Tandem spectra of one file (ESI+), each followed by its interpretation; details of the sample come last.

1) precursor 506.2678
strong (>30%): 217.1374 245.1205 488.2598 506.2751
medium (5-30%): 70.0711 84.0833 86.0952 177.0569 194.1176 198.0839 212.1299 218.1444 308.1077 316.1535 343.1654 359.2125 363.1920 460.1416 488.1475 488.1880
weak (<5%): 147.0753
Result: Precursor loses H2O to 488.2598. Ranked ion formulas (unconfirmed): C26H40N3O5S+, score 0.10. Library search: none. It comes off at 633 s.

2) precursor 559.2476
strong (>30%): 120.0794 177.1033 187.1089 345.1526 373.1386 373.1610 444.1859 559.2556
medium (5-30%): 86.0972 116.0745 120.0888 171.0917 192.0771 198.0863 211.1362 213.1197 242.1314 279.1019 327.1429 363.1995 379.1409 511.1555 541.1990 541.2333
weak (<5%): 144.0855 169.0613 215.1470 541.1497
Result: By mass alone: 171.0917 C11H11N2+, 86.0972 C5H12N+. No confident formula. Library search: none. It comes off at 633 s.

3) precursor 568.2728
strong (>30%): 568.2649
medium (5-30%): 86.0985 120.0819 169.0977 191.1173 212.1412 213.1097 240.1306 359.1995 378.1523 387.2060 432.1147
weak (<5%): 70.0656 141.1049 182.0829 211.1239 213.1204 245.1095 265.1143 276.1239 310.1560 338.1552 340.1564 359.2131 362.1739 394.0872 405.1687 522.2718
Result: Precursor loses CH2O2 to 522.2718. By mass alone: 120.0819 C8H10N+, 70.0656 C4H8N+. Possible markers: 120.0819 (phenylalanine immonium), 70.0656 (proline immonium). No confident formula. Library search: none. It comes off at 633 s.

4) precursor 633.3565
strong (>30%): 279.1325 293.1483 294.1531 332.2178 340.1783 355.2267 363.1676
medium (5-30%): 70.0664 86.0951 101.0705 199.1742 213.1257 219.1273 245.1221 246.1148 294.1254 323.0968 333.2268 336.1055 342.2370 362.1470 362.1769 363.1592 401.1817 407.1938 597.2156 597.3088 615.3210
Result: Tentative composition C31H49N6O8+. This scan alone may not settle the call. It comes off at 633 s.
Annotated peaks: 101.0705: C4H9N2O+; 213.1257: C13H15N3+•; 246.1148: C17H14N2+•; 332.2178: C15H30N3O5+; 336.1055: C14H16N4O6+•; 340.1783: C18H22N5O2+; 362.1470: C16H20N5O5+; 363.1676: C17H23N4O5+; 401.1817: C20H25N4O5+; 407.1938: C19H27N4O6+
Candidates for C31H48N6O8 [M+H]+, with the chance of each: CC(C)CC(N)C(=O)N1CCCC1C(=O)NC(CCC(N)=O)C(=O)NC(Cc1ccc(O)cc1)C(=O)NC(CC(C)C)C(=O)O (5%); CCC(C)C(N)C(=O)NC(C(=O)NC(CCC(N)=O)C(=O)N1CCCC1C(=O)NC(Cc1ccc(O)cc1)C(=O)O)C(C)CC (in silico) (3%); CCC(C)C(N)C(=O)N1CCCC1C(=O)NC(C(=O)NC(CCC(N)=O)C(=O)NC(Cc1ccc(O)cc1)C(=O)O)C(C)CC (3%); none of these (89%)

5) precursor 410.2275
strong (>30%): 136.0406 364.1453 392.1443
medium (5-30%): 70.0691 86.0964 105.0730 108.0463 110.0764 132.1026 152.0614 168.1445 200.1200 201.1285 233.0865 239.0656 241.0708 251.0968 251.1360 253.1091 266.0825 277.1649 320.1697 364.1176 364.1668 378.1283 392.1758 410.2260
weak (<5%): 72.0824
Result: By mass alone: 132.1026 C6H14NO2+, 86.0964 C5H12N+. Possible markers: 86.0964 (leucine or isoleucine immonium). No confident formula. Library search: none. It comes off at 634 s.

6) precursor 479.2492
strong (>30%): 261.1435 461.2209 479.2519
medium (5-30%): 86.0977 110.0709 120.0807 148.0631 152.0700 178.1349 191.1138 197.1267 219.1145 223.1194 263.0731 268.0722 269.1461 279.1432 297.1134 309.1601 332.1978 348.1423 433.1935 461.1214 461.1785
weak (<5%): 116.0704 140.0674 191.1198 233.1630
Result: Tentative composition C23H35N4O7+. It comes off at 634 s.
Annotated peaks: 110.0709: C5H8N3+; 116.0704: C5H10NO2+; 120.0807: C8H10N+; 148.0631: C8H8N2O+•; 152.0700: C8H10NO2+; 178.1349: C10H16N3+; 191.1138: C6H15N4O3+; 219.1145: C12H15N2O2+; 261.1435: C11H21N2O5+; 269.1461: C8H21N4O6+; 279.1432: C12H23O7+; 332.1978: C18H26N3O3+; 479.2519: precursor

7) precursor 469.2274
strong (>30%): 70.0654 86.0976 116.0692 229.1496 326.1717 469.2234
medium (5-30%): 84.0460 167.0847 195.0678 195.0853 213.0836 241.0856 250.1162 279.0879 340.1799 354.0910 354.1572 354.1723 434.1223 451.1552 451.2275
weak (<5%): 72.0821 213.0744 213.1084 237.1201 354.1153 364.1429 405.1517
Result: By mass alone: 86.0976 C5H12N+, 70.0654 C4H8N+. Possible markers: 86.0976 (leucine or isoleucine immonium), 70.0654 (proline immonium). No confident formula. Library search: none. It comes off at 635 s.

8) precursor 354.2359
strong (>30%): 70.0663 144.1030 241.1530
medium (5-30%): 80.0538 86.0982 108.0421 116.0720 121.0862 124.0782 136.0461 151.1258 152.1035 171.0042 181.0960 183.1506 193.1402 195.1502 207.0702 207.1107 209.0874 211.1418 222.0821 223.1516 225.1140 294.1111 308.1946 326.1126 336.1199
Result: Tentative composition C18H32N3O4+. It comes off at 636 s.

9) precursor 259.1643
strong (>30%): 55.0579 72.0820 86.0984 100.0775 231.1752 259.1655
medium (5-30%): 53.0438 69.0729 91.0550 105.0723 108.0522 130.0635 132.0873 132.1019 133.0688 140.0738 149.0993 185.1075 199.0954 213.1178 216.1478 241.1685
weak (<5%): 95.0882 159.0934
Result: Tentative composition C12H23N2O4+. Much of the strong signal is not assigned to this ion. It comes off at 637 s.

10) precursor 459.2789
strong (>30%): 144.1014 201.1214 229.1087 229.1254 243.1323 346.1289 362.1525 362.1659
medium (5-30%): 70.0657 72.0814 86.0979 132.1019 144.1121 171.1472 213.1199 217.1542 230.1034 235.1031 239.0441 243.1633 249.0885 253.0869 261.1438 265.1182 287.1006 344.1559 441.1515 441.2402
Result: By mass alone: 144.1121 C6H14N3O+, 72.0814 C4H10N+, 70.0657 C4H8N+. Possible markers: 70.0657 (proline immonium). No confident formula. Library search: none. It comes off at 638 s.

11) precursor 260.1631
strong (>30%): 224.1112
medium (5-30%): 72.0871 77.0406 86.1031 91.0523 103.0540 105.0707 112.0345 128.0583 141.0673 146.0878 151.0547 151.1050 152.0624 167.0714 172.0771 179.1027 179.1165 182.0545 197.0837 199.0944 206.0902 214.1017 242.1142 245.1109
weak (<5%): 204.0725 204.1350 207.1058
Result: Tentative composition C16H22NO2+. Much of the strong signal is not assigned to this ion. It comes off at 639 s.

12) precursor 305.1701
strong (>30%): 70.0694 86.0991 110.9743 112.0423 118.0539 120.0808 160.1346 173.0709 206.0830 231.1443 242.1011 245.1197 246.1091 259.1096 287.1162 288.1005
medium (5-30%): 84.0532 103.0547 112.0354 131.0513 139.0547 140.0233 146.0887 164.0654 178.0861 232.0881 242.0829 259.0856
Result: By mass alone: 120.0808 C8H10N+, 103.0547 C8H7+. Possible markers: 120.0808 (phenylalanine immonium). No confident formula. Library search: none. It comes off at 639 s.

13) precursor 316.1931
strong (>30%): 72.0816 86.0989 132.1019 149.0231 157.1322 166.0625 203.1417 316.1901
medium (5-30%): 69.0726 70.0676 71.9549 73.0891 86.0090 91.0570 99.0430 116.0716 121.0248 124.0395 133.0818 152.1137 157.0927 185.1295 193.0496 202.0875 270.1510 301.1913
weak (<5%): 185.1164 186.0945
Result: Likely formula C15H26N2O5 ([M+H]+, ion C15H27N2O5+). The selected precursor is its M+1 isotope peak. It comes off at 639 s.

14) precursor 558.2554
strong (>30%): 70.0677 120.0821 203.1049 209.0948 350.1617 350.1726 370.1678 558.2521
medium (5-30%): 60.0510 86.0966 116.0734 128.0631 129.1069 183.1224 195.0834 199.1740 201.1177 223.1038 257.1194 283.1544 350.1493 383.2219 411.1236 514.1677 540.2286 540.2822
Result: Likely formula C27H35N5O8 ([M+H]+, ion C27H36N5O8+). This scan alone may not settle the call. It comes off at 639 s.
Annotated peaks: 86.0966: C5H12N+; 128.0631: C10H8+•; 203.1049: C11H13N3O+•; 223.1038: C6H15N4O5+; 257.1194: C19H15N+•; 350.1493: C20H20N3O3+; 350.1726: C17H24N3O5+; 558.2521: precursor
Candidates for C27H35N5O8 [M+H]+, with the chance of each: O=C1CCC(C(=O)N2CCCC2C(=O)NC(Cc2ccccc2)C(=O)N2CCCC2C(=O)NC(CO)C(=O)O)N1 (in silico) (14%); none of these (86%)

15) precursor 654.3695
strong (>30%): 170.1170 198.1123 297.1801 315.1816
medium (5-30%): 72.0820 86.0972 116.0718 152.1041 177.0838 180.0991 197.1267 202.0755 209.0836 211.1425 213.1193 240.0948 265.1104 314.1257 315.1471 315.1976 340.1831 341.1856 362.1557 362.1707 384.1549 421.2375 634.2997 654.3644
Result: By mass alone: 116.0718 C5H10NO2+, 86.0972 C5H12N+. No confident formula. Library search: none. It comes off at 639 s.

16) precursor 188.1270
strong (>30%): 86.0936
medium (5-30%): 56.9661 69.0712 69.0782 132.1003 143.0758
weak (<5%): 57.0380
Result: Ion formula C9H18NO3+; adduct and structure open. This scan alone may not settle the call. Much of the strong signal is not assigned to this ion. It comes off at 640 s.

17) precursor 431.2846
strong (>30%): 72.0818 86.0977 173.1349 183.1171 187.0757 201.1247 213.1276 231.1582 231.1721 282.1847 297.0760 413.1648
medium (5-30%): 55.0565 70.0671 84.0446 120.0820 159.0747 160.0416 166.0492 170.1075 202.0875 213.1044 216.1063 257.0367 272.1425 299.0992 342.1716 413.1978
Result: By mass alone: 84.0446 C4H6NO+, 72.0818 C4H10N+. Possible markers: 84.0446 (glutamate or glutamine fragment). No confident formula. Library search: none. It comes off at 640 s.

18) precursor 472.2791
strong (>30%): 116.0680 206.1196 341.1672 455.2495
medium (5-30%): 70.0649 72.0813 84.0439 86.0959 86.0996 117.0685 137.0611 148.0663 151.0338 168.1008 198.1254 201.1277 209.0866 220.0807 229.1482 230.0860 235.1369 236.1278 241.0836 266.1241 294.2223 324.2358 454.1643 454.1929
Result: By mass alone: 86.0959 C5H12N+, 84.0439 C4H6NO+, 72.0813 C4H10N+, 70.0649 C4H8N+. Possible markers: 86.0959 (leucine or isoleucine immonium), 84.0439 (glutamate or glutamine fragment). No confident formula. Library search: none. It comes off at 640 s.

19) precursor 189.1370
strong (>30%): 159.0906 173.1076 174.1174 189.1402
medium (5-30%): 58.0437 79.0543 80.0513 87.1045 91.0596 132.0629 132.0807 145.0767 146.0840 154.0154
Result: Tentative composition C12H17N2+. It comes off at 641 s.

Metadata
Source given for the study: vinegar
Instrument: Agilent 5977B,  TripleTOF5600
Material: commercial vinegar
Study: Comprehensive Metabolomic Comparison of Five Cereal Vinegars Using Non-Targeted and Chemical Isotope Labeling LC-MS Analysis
Tags: GC-MS, LC-MS
